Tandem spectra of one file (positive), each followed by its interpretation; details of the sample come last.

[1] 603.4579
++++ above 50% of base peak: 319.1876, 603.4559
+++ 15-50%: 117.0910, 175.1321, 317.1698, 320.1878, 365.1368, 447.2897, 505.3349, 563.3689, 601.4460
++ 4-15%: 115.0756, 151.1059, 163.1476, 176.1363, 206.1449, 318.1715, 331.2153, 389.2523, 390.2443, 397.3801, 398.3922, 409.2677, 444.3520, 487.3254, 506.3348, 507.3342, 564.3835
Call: Best ion formula, uncertain: C35H64NaO6+. Eluted at 11.0 min.

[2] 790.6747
++++ above 50% of base peak: 309.2772 [C20H37O2+]
+++ 15-50%: 310.2836
++ 4-15%: 311.2869, 787.5690, 790.6696 [precursor]
+ below 4%: 89.0603, 133.0863, 353.3040
Call: Ion C45H92NO9+, likely [M+NH4]+ of C45H88O9; structure open. Eluted at 10.8 min.
Ranked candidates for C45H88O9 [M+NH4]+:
  CCCCCCCCC=CCCCCCCCC(=O)OCCOCCOCCOCCOCCOCCOCCOCCCCCCCCCCCCC (in silico), p=0.13
  not listed, p=0.87

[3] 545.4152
++++ above 50% of base peak: 233.1132 [C12H18NaO3+], 545.4172 [precursor]
+++ 15-50%: 234.1194, 261.1444 [C14H22NaO3+]
++ 4-15%: 192.0233, 233.0799, 233.1683, 235.1193, 259.1293 [C14H20NaO3+], 259.1759, 263.1587, 331.1954, 337.1041, 338.1138, 543.3965
+ below 4%: 253.1267, 259.0948, 282.2525, 291.1822, 308.2145, 460.4012, 462.3575
Call: Ion C32H58NaO5+, likely [M+Na]+ of C32H58O5; structure open. This scan alone may not settle the call. Eluted at 11.0 min.

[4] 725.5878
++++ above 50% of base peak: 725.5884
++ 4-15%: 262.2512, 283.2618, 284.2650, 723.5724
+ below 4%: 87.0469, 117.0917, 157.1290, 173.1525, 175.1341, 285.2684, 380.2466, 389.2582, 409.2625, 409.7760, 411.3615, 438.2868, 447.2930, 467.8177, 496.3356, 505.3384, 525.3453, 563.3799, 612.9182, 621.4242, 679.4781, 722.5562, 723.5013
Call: Best ion formula, uncertain: C41H82NaO8+. Another ion of the same compound would help confirm this. Eluted at 11.1 min.

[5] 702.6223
++++ above 50% of base peak: 309.2780 [C20H37O2+]
+++ 15-50%: 310.2812, 311.2917
+ below 4%: 127.1460, 133.0883, 184.0737, 271.2397, 283.2598, 311.2527, 353.3049, 522.5152, 699.4861, 700.4804, 700.5363
Call: Best ion formula, uncertain: C41H84NO7+. Eluted at 11.2 min.

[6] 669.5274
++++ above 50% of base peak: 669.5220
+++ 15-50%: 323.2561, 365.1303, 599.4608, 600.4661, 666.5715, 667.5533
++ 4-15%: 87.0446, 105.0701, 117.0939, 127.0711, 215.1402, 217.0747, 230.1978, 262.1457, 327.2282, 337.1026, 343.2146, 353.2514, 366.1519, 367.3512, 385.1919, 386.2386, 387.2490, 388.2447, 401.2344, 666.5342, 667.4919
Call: By mass alone: 105.0701 C8H9+, 87.0446 C4H7O2+. Formula: undetermined. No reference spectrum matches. Eluted at 11.3 min.

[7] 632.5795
++++ above 50% of base peak: 283.2615 [C18H35O2+]
+++ 15-50%: 284.2654
++ 4-15%: 195.1246, 233.0771, 285.2710, 307.2570, 321.1620, 345.2020, 347.2237, 425.3763, 610.0770, 629.4783, 630.4527, 630.4827
+ below 4%: 107.0849, 110.1052, 119.0844, 125.0645, 162.1387, 175.1316, 201.1587, 211.0941, 217.2256, 283.0103, 283.0977, 320.1963, 373.2272, 377.1828
Call: Ion C37H78NO6+, likely [M+NH4]+ of C37H74O6; structure open. Class: Fatty Acyls. This scan alone may not settle the call. Eluted at 11.0 min.
Ranked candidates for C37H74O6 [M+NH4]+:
  CCCCCCCCCCCCCCCC(=O)OCCOCCOCCOCCOCCCCCCCCCCCCC, p=0.45
  not listed, p=0.55

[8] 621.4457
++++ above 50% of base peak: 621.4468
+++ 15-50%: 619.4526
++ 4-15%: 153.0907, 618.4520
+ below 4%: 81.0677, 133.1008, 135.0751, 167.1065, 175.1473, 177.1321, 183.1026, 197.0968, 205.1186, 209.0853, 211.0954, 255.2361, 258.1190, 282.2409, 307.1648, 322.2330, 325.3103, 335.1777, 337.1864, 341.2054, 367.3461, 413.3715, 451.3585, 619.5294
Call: Best ion formula, uncertain: C38H62NaO5+. Another ion of the same compound would help confirm this. Eluted at 10.9 min.

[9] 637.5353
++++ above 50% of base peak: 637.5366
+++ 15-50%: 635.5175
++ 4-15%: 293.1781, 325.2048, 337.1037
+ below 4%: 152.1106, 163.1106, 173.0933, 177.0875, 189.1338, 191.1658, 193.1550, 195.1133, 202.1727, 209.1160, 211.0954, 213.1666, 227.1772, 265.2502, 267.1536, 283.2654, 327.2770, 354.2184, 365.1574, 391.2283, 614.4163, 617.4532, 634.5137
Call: Best ion formula, uncertain: C39H73O6+. This scan alone may not settle the call. Eluted at 11.1 min.

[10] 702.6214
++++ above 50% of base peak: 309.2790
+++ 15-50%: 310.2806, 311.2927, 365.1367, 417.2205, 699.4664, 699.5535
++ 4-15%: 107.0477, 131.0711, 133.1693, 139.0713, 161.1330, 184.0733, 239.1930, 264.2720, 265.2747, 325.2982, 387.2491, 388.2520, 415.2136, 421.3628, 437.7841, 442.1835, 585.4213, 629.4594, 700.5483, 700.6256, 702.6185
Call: Tentative formulas, best first: C41H84NO7+ 0.14. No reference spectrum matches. Eluted at 10.8 min.

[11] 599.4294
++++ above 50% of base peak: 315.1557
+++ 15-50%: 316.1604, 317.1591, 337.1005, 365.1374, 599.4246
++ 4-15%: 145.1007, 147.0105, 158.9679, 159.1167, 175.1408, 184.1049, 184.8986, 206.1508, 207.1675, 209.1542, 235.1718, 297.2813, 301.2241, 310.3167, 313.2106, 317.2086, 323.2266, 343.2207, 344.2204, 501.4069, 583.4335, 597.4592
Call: By mass alone: 159.1167 C12H15+, 145.1007 C11H13+. Formula: undetermined. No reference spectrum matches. Eluted at 11.3 min.

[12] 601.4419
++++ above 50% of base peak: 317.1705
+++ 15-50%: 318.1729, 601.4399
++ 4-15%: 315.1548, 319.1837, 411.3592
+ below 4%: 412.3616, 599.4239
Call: Best ion formula, uncertain: C37H61O6+. This scan alone may not settle the call. Some main peaks are unassigned, so the spectrum may be mixed. Eluted at 10.9 min.

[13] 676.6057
++++ above 50% of base peak: 283.2610 [C18H35O2+]
+++ 15-50%: 284.2657, 337.1053, 365.1341
+ below 4%: 267.1168, 307.2597, 338.1018, 366.1406, 608.4953
Call: Likely CCCCCCCCCCCCCCCC(=O)OCCOCCOCCOCCOCCOCCCCCCCCCCCCC or a close isomer (C39H78O7, [M+NH4]+). Eluted at 10.9 min.
Ranked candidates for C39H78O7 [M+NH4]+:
  CCCCCCCCCCCCCCCC(=O)OCCOCCOCCOCCOCCOCCCCCCCCCCCCC, p=0.73
  not listed, p=0.27

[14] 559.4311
++++ above 50% of base peak: 275.1603 [C15H24NaO3+]
++ 4-15%: 261.1417, 273.1483, 276.1644, 287.2033, 491.0143, 557.4323, 559.4277 [precursor]
+ below 4%: 96.0911, 104.9940, 113.0584, 139.0827, 161.1373, 193.1559, 235.1315, 262.1457, 275.2429, 277.1397, 277.1669, 337.0980, 355.3375, 497.4037, 499.3730, 542.6214
Call: Best ion formula, uncertain: C33H60NaO5+. This scan alone may not settle the call. Eluted at 10.9 min.

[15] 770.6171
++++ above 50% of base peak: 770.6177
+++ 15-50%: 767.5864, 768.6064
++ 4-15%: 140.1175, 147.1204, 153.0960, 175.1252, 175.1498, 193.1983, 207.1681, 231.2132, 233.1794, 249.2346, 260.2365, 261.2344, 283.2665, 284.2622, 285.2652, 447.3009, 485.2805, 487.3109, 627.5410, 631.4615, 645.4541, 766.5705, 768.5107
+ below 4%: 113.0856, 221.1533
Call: By mass alone: 140.1175 C7H14N3+. Formula: undetermined. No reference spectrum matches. Eluted at 11.1 min.

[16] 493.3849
++++ above 50% of base peak: 381.2595 [C20H38NaO5+], 493.3842 [precursor]
+++ 15-50%: 269.1348 [C12H22NaO5+], 382.2644
++ 4-15%: 223.1288 [C11H20NaO3+], 270.1376, 383.2792
+ below 4%: 157.0076, 177.1263, 308.0285, 490.4469
Call: Ion C28H54NaO5+, likely [M+Na]+ of C28H54O5; structure open. Eluted at 11.2 min.
Ranked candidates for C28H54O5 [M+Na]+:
  2-ethylhexyl 6-[6-(2-ethylhexoxy)-6-oxohexoxy]hexanoate, CCCCC(CC)COC(=O)CCCCCOCCCCCC(=O)OCC(CC)CCCC, p=0.21
  CCCCC(CC)COC(=O)CC(OCC(CC)CCCC)C(=O)OCC(CC)CCCC (in silico), p=0.03
  not listed, p=0.76

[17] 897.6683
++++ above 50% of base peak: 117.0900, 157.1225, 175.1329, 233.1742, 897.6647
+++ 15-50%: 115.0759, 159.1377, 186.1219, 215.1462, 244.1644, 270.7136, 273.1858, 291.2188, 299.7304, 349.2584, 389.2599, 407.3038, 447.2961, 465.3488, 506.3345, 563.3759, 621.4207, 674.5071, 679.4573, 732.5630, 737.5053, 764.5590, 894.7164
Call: By mass alone: 159.1377 C9H19O2+, 157.1225 C9H17O2+. Formula: undetermined. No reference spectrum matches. Eluted at 10.8 min.

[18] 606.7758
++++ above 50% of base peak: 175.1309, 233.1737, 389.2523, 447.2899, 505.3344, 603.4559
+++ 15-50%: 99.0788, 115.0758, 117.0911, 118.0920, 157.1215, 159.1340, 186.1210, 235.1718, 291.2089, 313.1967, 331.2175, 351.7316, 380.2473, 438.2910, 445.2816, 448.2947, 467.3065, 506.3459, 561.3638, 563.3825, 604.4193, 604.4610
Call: By mass alone: 117.0911 C6H13O2+, 115.0758 C6H11O2+. Formula: undetermined. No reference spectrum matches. Eluted at 10.9 min.

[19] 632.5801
++++ above 50% of base peak: 283.2617 [C18H35O2+]
+++ 15-50%: 284.2653
++ 4-15%: 145.0997, 233.0726, 233.1090, 319.1831, 345.2013, 347.2180, 348.2209, 609.7385, 630.4562
+ below 4%: 95.0862, 97.1008, 120.0998, 163.1482, 195.1281, 203.1062, 211.0936, 219.1737, 267.1577, 281.2467, 308.2603, 317.1761, 337.1154, 373.2315, 429.3839, 610.0667, 629.4692
Call: Ion C37H78NO6+, likely [M+NH4]+ of C37H74O6; structure open. Class: Fatty Acyls. This scan alone may not settle the call. Eluted at 11.1 min.
Ranked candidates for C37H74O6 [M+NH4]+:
  CCCCCCCCCCCCCCCC(=O)OCCOCCOCCOCCOCCCCCCCCCCCCC, p=0.45
  not listed, p=0.55

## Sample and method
Source: Homo sapiens
Instrument: maXis
Study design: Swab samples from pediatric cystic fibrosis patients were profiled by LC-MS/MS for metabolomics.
Method: maXis LC-MS/MS
Clinical group: pediatric cystic fibrosis
Data set: Pediatric CF samples
Keywords: Cystic fibrosis, pediatric
